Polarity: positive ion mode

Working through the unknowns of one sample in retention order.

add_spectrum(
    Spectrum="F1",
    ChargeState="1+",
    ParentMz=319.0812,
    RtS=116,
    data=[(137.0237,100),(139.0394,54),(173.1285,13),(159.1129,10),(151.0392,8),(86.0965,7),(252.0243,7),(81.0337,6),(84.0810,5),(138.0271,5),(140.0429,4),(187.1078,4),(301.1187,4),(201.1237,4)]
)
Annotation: Tentative composition C16H15O7+.
Structure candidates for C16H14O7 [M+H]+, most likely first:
- COc1c(O)cc(C2Oc3cc(O)ccc3C(=O)C2O)cc1O (0.13)
- other (0.87)

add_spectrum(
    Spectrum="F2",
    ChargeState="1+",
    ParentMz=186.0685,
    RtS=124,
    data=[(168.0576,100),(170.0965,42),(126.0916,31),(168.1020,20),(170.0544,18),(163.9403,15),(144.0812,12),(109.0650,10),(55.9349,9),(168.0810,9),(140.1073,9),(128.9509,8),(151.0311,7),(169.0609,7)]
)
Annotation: Tentative composition C9H13ClNO+. This spectrum alone may not be enough to confirm it.

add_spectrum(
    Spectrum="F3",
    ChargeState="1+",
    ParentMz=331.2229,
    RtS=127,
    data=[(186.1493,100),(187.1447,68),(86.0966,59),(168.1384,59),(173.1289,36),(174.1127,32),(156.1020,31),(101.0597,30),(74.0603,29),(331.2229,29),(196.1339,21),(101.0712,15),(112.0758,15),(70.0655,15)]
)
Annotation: C16H31N2O5+; most likely C16H30N2O5 as [M+H]+. No structure assigned. Likely class: Carboxylic acids and derivatives. A better scan would help confirm this.

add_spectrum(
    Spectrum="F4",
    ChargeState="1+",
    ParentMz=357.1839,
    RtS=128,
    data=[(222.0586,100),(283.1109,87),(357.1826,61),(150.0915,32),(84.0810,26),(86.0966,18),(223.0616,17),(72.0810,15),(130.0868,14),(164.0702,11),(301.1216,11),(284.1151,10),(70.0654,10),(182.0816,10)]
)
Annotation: Formula candidates: C17H29N2O4S+, score 0.09. Mass differences fit C4H8 to 301.1216. Low-mass fragments fit 150.0915 C9H12NO+, 86.0966 C5H12N+, 84.0810 C5H10N+. Often a marker: 86.0966 (leucine or isoleucine immonium), 84.0810 (lysine or pipecolate immonium); isomers are possible.

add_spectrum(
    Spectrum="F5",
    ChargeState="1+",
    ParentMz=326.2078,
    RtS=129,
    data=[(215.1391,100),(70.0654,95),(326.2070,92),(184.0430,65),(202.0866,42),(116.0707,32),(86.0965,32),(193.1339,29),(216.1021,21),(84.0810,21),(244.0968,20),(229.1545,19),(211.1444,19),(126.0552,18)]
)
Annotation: Tentative composition C16H28N3O4+. Another ion of the same compound would help confirm this.

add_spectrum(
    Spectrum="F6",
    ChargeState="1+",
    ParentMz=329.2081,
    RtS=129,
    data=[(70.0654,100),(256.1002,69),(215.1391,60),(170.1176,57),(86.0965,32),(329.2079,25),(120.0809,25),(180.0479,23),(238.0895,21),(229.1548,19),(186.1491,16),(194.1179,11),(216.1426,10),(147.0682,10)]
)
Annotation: Tentative composition C16H29N2O5+. A better scan would help confirm this.

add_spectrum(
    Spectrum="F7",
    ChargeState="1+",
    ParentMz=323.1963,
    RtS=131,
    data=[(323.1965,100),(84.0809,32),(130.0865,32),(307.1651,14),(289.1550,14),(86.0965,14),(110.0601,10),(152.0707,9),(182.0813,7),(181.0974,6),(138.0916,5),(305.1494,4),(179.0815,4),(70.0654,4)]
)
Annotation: Tentative composition C17H27N2O4+. Another ion of the same compound would help confirm this.

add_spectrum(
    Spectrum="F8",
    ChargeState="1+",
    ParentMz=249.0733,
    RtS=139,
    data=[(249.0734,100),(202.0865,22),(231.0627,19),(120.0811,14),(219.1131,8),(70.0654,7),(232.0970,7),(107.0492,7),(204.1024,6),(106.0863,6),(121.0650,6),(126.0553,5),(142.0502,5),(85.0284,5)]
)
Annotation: Mass differences fit H2O to 231.0627. Low-mass fragments fit 107.0492 C7H7O+, 106.0863 C4H12NO2+, 70.0654 C4H8N+. Often a marker: 70.0654 (proline immonium); isomers are possible.

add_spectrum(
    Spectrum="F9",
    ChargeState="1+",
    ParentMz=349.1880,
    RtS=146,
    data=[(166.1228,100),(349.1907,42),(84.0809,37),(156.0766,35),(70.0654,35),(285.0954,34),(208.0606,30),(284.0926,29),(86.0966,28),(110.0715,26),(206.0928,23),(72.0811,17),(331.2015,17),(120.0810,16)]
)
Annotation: Low-mass fragments fit 166.1228 C10H16NO+, 156.0766 C6H10N3O2+, 84.0809 C5H10N+. Often a marker: 84.0809 (lysine or pipecolate immonium); isomers are possible.

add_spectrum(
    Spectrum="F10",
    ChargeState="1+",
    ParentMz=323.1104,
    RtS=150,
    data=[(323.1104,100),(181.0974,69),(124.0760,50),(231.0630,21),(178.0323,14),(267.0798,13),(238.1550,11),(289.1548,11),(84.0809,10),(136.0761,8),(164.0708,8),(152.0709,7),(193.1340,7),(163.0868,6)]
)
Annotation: Low-mass fragments fit 136.0761 C8H10NO+, 124.0760 C7H10NO+, 84.0809 C5H10N+. Often a marker: 84.0809 (lysine or pipecolate immonium); isomers are possible.

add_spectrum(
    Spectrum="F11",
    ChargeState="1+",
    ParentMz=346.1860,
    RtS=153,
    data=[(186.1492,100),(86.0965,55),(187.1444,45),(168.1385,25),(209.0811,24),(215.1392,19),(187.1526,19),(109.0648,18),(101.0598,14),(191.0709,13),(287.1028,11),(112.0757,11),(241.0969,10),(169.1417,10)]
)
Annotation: Fragment formulas: 186.1492 C10H20NO2+, 168.1385 C10H18NO+, 112.0757 C6H10NO+, 109.0648 C7H9O+, 101.0598 C5H9O2+, 86.0965 C5H12N+. Tentative composition C16H28NO7+.

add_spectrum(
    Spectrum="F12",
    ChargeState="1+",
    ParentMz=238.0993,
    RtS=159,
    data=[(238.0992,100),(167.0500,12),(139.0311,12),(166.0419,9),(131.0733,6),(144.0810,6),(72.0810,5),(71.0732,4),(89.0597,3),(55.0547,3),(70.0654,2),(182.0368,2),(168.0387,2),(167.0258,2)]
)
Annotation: Fragments: 166.0419 C9H9ClN+, 139.0311 C8H8Cl+. [M+H-H2O]+ of C13H18ClNO2; best candidate, uncertain: Radafaxine, CC1NC(C)(C)COC1(O)c1cccc(Cl)c1. Likely class: Oxazinanes.
Structure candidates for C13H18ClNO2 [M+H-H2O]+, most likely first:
- Radafaxine, CC1NC(C)(C)COC1(O)c1cccc(Cl)c1 (0.64)
- hydroxybupropion, CC(NC(C)(C)CO)C(=O)c1cccc(Cl)c1 (0.23)
- other (0.13)

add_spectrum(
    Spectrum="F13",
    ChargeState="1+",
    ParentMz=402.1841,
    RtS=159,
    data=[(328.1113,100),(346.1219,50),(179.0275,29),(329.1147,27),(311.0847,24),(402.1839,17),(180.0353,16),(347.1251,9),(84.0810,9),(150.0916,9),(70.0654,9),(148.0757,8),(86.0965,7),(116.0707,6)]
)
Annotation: Formula candidates: C21H28N3O3S+, score 0.17. Mass differences fit C4H8 to 346.1219. Low-mass fragments fit 150.0916 C9H12NO+, 84.0810 C5H10N+, 70.0654 C4H8N+.

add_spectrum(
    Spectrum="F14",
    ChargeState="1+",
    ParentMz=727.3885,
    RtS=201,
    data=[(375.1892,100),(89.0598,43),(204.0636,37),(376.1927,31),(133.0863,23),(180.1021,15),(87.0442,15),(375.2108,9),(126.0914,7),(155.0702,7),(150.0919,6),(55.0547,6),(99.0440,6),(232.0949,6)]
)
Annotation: Low-mass fragments fit 133.0863 C6H13O3+, 89.0598 C4H9O2+, 87.0442 C4H7O2+. Often a marker: 133.0863 (polyethylene glycol unit), 89.0598 (polyethylene glycol unit); isomers are possible.

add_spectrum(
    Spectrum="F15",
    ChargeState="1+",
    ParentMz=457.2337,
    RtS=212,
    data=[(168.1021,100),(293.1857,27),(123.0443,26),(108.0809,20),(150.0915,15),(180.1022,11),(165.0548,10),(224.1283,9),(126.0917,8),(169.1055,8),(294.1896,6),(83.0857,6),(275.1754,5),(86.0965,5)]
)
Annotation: Formula candidates: C25H33N2O6+, score 0.70. Low-mass fragments fit 168.1021 C9H14NO2+, 123.0443 C7H7O2+, 108.0809 C7H10N+.
